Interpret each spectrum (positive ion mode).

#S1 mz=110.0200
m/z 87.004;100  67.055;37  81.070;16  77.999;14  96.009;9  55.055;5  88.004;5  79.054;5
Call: Formula: undetermined. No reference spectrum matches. Retention 4.9 min.

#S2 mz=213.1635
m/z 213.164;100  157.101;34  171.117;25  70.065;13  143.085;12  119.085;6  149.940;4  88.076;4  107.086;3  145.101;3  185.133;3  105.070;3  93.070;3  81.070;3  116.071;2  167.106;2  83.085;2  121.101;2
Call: Losses from the precursor: C3H6 to 171.117, C4H8 to 157.101. By mass alone: 171.117 C13H15+, 157.101 C12H13+, 145.101 C11H13+, 143.085 C11H11+, 121.101 C9H13+, 119.085 C9H11+, 107.086 C8H11+, 105.070 C8H9+, 93.070 C7H9+, 83.085 C6H11+, 81.070 C6H9+. Formula: undetermined. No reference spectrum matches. Retention 5.0 min.

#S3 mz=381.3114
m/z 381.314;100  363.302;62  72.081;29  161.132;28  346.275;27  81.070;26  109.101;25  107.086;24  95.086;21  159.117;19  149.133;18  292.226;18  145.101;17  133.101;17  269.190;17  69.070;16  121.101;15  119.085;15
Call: Losses from the precursor: H2O to 363.302, H2O + NH3 to 346.275. Candidate ion formulas, none certain: C22H41N2O3+ 0.85. Top candidate: [M+H]+ of C22H40N2O3. Under C22H41N2O3+: main product ions: 363.302 C22H39N2O2+, 346.275 C22H36NO2+, 292.226 C18H30NO2+, 161.132 C12H17+, 159.117 C12H15+, 149.133 C11H17+, 145.101 C11H13+, 133.101 C10H13+, 121.101 C9H13+, 119.085 C9H11+, 109.101 C8H13+, 107.086 C8H11+, 95.086 C7H11+, 81.070 C6H9+, 72.081 C4H10N+, 69.070 C5H9+. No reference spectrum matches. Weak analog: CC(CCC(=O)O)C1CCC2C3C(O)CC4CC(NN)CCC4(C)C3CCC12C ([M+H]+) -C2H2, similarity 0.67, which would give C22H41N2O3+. Retention 4.9 min.

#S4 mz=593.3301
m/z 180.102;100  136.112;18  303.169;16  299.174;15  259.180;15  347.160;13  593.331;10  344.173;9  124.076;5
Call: Tentatively Urobilinogen, CCC1=C(C)C(Cc2[nH]c(Cc3[nH]c(CC4NC(=O)C(C)=C4CC)c(C)c3CCC(=O)O)c(CCC(=O)O)c2C)NC1=O (C33H44N4O6, [M+H]+). Retention 5.0 min.
Structure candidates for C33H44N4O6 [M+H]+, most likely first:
Urobilinogen, CCC1=C(C)C(Cc2[nH]c(Cc3[nH]c(CC4NC(=O)C(C)=C4CC)c(C)c3CCC(=O)O)c(CCC(=O)O)c2C)NC1=O: 60%
CCC1=C(C)C(Cc2[nH]c(Cc3[nH]c(CC4NC(=O)C(CC)=C4C)c(C)c3CCC(=O)O)c(CCC(=O)O)c2C)NC1=O: 8%
something else: 32%
Peaks:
124.076: C7H10NO+
136.112: C9H14N+
180.102: C10H14NO2+
259.180: C16H23N2O+
299.174: C18H23N2O2+
303.169: C17H23N2O3+
347.160: C18H23N2O5+
593.331: precursor

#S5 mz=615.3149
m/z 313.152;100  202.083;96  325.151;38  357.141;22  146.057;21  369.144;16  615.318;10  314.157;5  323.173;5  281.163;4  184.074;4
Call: [M+Na]+ of C33H44N4O6, probably Urobilinogen, CCC1=C(C)C(Cc2[nH]c(Cc3[nH]c(CC4NC(=O)C(C)=C4CC)c(C)c3CCC(=O)O)c(CCC(=O)O)c2C)NC1=O. Retention 5.0 min.
Structure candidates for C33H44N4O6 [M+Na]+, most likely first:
Urobilinogen, CCC1=C(C)C(Cc2[nH]c(Cc3[nH]c(CC4NC(=O)C(C)=C4CC)c(C)c3CCC(=O)O)c(CCC(=O)O)c2C)NC1=O: 72%
CCC1=C(C)C(Cc2[nH]c(Cc3[nH]c(CC4NC(=O)C(CC)=C4C)c(C)c3CCC(=O)O)c(CCC(=O)O)c2C)NC1=O: 8%
something else: 20%
Peaks:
146.057: C7H9NNaO+
184.074: C10H11NNaO+
202.083: C10H13NNaO2+
323.173: C18H24N2NaO2+
357.141: C17H22N2NaO5+
615.318: precursor

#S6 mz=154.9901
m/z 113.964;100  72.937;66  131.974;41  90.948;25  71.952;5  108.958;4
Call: Likely inorganic or metal-containing ion. Retention 4.9 min.

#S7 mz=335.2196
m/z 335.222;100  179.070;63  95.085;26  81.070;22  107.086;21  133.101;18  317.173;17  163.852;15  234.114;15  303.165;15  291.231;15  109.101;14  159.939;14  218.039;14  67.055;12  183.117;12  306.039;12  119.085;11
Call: Tentative composition C18H32NaO4+. This scan alone may not settle the call. Retention 5.0 min.

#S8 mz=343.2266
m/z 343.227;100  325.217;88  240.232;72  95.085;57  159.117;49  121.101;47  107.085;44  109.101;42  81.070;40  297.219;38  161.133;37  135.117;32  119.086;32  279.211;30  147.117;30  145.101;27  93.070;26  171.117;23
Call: Tentative composition C22H31O3+. Retention 5.0 min.
Peaks:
81.070: C6H9+
93.070: C7H9+
95.085: C7H11+
107.085: C8H11+
109.101: C8H13+
119.086: C9H11+
121.101: C9H13+
135.117: C10H15+
145.101: C11H13+
147.117: C11H15+
159.117: C12H15+
161.133: C12H17+
171.117: C13H15+
279.211: C21H27+
325.217: C22H29O2+
343.227: precursor

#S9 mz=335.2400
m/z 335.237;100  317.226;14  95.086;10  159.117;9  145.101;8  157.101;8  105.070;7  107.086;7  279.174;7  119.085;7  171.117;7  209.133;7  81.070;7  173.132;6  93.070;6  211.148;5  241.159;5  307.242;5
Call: By mass alone: 173.132 C13H17+, 159.117 C12H15+, 145.101 C11H13+, 119.085 C9H11+, 107.086 C8H11+, 105.070 C8H9+, 95.086 C7H11+, 93.070 C7H9+, 81.070 C6H9+. Formula: undetermined. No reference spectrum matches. Retention 4.9 min.

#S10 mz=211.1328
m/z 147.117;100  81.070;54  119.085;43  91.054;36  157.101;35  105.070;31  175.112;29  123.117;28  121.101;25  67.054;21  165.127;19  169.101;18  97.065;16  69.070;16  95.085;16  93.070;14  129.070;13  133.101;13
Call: A weak lead: FA 12:2;O2, C12H20O4, [M+H-H2O]+. Retention 5.0 min.
Peaks:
67.054: C5H7+
69.070: C5H9+
81.070: C6H9+
91.054: C7H7+
93.070: C7H9+
95.085: C7H11+
97.065: C6H9O+
105.070: C8H9+
119.085: C9H11+
121.101: C9H13+
123.117: C9H15+
129.070: C10H9+
133.101: C10H13+
147.117: C11H15+
157.101: C12H13+
165.127: C11H17O+
175.112: C12H15O+

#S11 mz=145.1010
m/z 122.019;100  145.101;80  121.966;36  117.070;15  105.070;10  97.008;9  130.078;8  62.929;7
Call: The ion is C11H13+. This scan alone may not settle the call. Some main peaks are unassigned, so the spectrum may be mixed. Retention 4.9 min.

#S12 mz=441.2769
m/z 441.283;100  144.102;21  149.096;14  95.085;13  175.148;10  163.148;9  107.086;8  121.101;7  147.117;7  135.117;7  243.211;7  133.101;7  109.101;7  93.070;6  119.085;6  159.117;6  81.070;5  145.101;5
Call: By mass alone: 163.148 C12H19+, 159.117 C12H15+, 149.096 C10H13O+, 147.117 C11H15+, 145.101 C11H13+, 144.102 C7H14NO2+, 135.117 C10H15+, 133.101 C10H13+, 121.101 C9H13+, 119.085 C9H11+, 109.101 C8H13+, 107.086 C8H11+, 95.085 C7H11+, 93.070 C7H9+, 81.070 C6H9+. Candidate ion formulas, none certain: C23H41N2O4S+ 0.35. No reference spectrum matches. Retention 4.9 min.

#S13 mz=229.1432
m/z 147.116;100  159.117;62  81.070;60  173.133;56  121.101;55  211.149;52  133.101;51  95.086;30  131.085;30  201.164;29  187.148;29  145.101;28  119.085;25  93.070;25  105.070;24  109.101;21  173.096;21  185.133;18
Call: Ion C12H21O4+, likely [M+H]+ of C12H20O4; structure open. Retention 5.0 min.
Peaks:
81.070: C6H9+
93.070: C7H9+
95.086: C7H11+
105.070: C8H9+
109.101: C8H13+
119.085: C9H11+
121.101: C9H13+
131.085: C10H11+
133.101: C10H13+
145.101: C11H13+
147.116: C11H15+

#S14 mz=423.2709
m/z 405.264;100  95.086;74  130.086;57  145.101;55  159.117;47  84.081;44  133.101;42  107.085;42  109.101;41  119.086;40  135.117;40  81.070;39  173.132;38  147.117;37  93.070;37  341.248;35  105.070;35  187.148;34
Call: By mass alone: 173.132 C13H17+, 159.117 C12H15+, 147.117 C11H15+, 145.101 C11H13+, 135.117 C10H15+, 133.101 C10H13+, 130.086 C6H12NO2+, 119.086 C9H11+, 109.101 C8H13+, 107.085 C8H11+, 105.070 C8H9+, 95.086 C7H11+, 93.070 C7H9+, 84.081 C5H10N+, 81.070 C6H9+. Often a marker: 84.081 (lysine or pipecolate immonium); isomers are possible. Formula: undetermined. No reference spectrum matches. Retention 4.9 min.

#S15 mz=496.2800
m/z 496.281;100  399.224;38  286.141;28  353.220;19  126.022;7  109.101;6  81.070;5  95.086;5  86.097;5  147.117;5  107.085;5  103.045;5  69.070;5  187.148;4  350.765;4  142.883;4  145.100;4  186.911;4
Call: By mass alone: 147.117 C11H15+, 109.101 C8H13+, 107.085 C8H11+, 95.086 C7H11+, 86.097 C5H12N+, 81.070 C6H9+, 69.070 C5H9+. Formula: undetermined. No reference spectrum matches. Retention 4.9 min.

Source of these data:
Source: Mus musculus
Acquired on: Q Exactive
Preparation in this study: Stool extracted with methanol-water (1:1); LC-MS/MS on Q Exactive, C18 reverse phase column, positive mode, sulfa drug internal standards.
Sample: latitude and longitude as deposited: 42.06 N, 87.67 W; extract: methanol-water (1:1); method: C18 reverse phase, positive mode, Q Exactive; time: surgery; strain: C57BL/6N; treatment: MV; sleep: sleep deprivation; material: stool
Title: ONR Primary - Stool
